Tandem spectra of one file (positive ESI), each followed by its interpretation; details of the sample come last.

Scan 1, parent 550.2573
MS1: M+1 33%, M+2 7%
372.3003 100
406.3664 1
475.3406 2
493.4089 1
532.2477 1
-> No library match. Candidate ion formulas, none certain: C27H40N3O7S+, score 0.28. Observed at 59.5 min. Collision energy 35.

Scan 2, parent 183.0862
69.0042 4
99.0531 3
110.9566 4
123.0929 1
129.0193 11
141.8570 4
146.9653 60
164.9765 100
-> Best ion formula, uncertain: C6H15O6+. This scan alone may not settle the call. Some main peaks are unassigned, so the spectrum may be mixed. Observed at 59.7 min. Collision energy 35.

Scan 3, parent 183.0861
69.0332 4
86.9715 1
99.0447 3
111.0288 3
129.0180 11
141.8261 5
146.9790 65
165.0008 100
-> Best ion formula, uncertain: C6H15O6+. This scan alone may not settle the call. Some main peaks are unassigned, so the spectrum may be mixed. Observed at 59.7 min. Collision energy 35.

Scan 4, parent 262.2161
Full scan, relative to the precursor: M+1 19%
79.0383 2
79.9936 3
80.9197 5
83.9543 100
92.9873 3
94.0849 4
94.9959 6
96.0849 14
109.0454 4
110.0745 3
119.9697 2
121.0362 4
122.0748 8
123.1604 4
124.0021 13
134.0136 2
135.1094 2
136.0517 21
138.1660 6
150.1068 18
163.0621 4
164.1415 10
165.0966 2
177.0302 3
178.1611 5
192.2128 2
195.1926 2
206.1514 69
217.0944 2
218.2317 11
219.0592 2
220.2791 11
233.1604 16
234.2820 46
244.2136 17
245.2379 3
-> Best ion formula, uncertain: C17H28NO+. This ion alone may not settle the call. Some main peaks are unassigned, so the spectrum may be mixed. Observed at 62.4 min. Collision energy 35.

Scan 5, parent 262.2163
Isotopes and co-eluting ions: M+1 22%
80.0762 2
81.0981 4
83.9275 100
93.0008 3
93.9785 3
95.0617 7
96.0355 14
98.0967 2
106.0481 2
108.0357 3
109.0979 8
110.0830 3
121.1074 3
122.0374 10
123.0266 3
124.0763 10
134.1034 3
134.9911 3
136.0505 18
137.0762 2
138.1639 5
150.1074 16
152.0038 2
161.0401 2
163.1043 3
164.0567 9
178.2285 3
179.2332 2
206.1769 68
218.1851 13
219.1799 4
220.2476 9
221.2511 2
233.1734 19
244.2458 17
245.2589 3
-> Best ion formula, uncertain: C17H28NO+. This ion alone may not settle the call. Some main peaks are unassigned, so the spectrum may be mixed. Observed at 62.4 min. Collision energy 35.

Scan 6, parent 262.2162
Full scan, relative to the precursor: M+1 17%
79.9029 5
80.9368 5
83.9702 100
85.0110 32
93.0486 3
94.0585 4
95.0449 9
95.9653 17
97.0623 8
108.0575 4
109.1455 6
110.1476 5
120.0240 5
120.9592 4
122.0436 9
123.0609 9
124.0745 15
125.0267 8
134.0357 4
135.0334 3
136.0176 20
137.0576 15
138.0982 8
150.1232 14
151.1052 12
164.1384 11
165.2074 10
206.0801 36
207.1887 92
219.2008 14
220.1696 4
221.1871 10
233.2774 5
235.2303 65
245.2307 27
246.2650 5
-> Best ion formula, uncertain: C17H28NO+. This ion alone may not settle the call. Some main peaks are unassigned, so the spectrum may be mixed. Observed at 62.6 min. Collision energy 35.

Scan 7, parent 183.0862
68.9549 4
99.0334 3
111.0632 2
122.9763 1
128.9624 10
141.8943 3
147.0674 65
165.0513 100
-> Best ion formula, uncertain: C6H15O6+. Some main peaks are unassigned, so the spectrum may be mixed. Observed at 62.6 min. Collision energy 35.

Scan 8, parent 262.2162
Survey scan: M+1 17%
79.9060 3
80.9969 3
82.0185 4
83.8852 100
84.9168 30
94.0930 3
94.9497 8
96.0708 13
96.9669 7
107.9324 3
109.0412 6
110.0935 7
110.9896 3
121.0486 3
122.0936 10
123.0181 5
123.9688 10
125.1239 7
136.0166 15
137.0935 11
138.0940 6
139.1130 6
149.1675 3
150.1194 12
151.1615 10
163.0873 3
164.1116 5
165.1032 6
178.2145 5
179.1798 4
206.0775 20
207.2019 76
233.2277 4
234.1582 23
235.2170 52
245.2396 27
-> Best ion formula, uncertain: C17H28NO+. This ion alone may not settle the call. Some main peaks are unassigned, so the spectrum may be mixed. Observed at 62.7 min. Collision energy 35.

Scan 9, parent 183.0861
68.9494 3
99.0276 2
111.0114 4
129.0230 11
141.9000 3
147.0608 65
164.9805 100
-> Best ion formula, uncertain: C6H15O6+. This scan alone may not settle the call. Some main peaks are unassigned, so the spectrum may be mixed. Observed at 62.8 min. Collision energy 35.

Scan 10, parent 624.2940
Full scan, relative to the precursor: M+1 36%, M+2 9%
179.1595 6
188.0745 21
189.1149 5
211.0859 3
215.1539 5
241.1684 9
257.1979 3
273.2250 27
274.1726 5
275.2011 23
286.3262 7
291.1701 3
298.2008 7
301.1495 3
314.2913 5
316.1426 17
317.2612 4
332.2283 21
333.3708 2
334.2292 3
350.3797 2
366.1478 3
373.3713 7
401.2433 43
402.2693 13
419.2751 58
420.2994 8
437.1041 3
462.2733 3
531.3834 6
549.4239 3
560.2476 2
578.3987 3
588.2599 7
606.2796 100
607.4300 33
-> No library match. Candidate ion formulas, none certain: C30H52NNaO5PS2+, score 0.18. Observed at 64.1 min. Collision energy 35.

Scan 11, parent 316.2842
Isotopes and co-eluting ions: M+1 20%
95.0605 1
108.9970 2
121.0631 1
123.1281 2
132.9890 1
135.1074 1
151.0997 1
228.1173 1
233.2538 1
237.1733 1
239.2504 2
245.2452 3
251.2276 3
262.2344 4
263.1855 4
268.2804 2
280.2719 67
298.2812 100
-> Best ion formula, uncertain: C18H38NO3+. Some main peaks are unassigned, so the spectrum may be mixed. Observed at 64.6 min. Collision energy 35.

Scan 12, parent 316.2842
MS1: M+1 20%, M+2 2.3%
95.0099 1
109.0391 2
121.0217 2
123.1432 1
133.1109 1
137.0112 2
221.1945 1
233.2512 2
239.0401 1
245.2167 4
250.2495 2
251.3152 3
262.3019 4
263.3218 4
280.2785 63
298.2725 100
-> Best ion formula, uncertain: C18H38NO3+. This scan alone may not settle the call. Observed at 64.7 min. Collision energy 35.

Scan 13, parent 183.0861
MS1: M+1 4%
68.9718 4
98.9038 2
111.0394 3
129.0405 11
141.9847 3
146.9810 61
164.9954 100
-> Best ion formula, uncertain: C6H15O6+. Some main peaks are unassigned, so the spectrum may be mixed. Observed at 65.0 min. Collision energy 35.

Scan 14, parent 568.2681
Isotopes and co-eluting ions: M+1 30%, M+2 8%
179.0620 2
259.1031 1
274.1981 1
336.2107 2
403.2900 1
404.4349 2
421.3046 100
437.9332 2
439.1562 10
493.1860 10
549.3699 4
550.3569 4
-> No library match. Candidate ion formulas, none certain: C27H42N3O8S+, score 0.11. Observed at 65.0 min. Collision energy 35.

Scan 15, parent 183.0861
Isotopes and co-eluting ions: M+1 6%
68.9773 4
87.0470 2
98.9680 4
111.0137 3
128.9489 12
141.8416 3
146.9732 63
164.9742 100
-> Best ion formula, uncertain: C6H15O6+. This scan alone may not settle the call. Some main peaks are unassigned, so the spectrum may be mixed. Observed at 65.0 min. Collision energy 35.

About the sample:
Listed for the study as a whole: Petroselinum crispum, blank sample
Acquired on: LTQ-FT (Thermo Fisher Scientific)
Sample metadata: organism: Petroselinum crispum; treatment: cultivation shelf grown; cultivar: Paramount; tissue: root
Dataset: LC-MS analysis of parsley
